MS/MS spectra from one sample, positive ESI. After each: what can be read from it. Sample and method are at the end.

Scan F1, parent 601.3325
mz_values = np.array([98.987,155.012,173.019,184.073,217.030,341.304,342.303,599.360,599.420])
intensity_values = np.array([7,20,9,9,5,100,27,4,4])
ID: Probably LPI 18:0, C27H53O12P, as [M+H]+. (p = 0.75). tR 6.7 min.

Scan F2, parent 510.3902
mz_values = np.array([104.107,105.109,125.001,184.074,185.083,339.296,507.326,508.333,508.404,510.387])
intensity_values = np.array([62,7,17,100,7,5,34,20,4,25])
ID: The ion is C26H57NO6P+. tR 6.6 min.

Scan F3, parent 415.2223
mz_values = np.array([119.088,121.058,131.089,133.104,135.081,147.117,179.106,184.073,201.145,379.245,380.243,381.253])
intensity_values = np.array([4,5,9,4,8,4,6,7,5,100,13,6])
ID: Tentative composition C19H37NaO6P+. This ion alone may not settle the call. Much of the strong signal is not assigned to this ion. tR 6.5 min.

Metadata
Source given for the study: animalia
Acquired on: maXis
Preparation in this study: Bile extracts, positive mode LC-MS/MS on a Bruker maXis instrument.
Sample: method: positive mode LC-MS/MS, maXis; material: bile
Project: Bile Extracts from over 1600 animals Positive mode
